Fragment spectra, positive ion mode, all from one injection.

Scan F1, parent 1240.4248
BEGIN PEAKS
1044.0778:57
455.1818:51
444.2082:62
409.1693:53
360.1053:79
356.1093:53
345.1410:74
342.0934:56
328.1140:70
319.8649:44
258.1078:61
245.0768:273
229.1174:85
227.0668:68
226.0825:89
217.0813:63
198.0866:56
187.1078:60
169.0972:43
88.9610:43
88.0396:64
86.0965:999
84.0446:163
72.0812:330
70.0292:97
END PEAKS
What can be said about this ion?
Small ions: 88.0396 C3H6NO2+, 86.0965 C5H12N+, 84.0446 C4H6NO+, 72.0812 C4H10N+, 70.0292 C3H4NO+. Formula: undetermined. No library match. Elutes at 150 s.

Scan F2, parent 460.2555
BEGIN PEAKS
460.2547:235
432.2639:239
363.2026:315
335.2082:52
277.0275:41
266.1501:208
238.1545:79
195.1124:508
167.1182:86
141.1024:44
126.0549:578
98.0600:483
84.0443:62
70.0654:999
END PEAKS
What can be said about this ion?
C23H34N5O5+; most likely C23H33N5O5 as [M+H]+. No structure assigned. Elutes at 151 s.
Chance of each structure for C23H33N5O5 [M+H]+: Apstatin, CC(NC(=O)C1CCCN1C(=O)C1CCCN1C(=O)C(O)C(N)Cc1ccccc1)C(N)=O, p=0.44; NC(=O)CCC(NC(=O)C1CCCN1C(=O)C1CCCN1)C(=O)NCCc1ccc(O)cc1 (in silico), p=0.03; none of these, p=0.53
Peak assignments: 70.0654: C4H8N+; 84.0443: C4H6NO+; 98.0600: C5H8NO+; 126.0549: C6H8NO2+; 141.1024: C7H13N2O+; 167.1182: C9H15N2O+; 195.1124: C10H15N2O2+; 238.1545: C12H20N3O2+; 266.1501: C13H20N3O3+; 335.2082: C17H27N4O3+; 363.2026: C18H27N4O4+ (loss of C5H7NO); 460.2547: C23H34N5O5+ precursor

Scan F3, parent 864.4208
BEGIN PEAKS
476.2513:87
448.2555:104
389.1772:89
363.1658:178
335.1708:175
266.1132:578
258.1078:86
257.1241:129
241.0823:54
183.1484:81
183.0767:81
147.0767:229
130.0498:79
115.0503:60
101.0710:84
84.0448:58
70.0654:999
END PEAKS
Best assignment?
Best ion formula, uncertain: C37H58N11O13+. Elutes at 149 s.
Peak assignments: 70.0654: C4H8N+; 84.0448: C4H6NO+; 101.0710: C4H9N2O+; 115.0503: C4H7N2O2+; 130.0498: C5H8NO3+; 147.0767: C5H11N2O3+; 183.0767: C8H11N2O3+; 183.1484: C10H19N2O+; 258.1078: C10H16N3O5+; 266.1132: C12H16N3O4+

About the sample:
Organism or sample type: Homo sapiens
Acquired on: Q Exactive
Time: 12:00 h
Material: saliva
Extract: 80% methanol
Dataset: SEED - Saliva Dataset
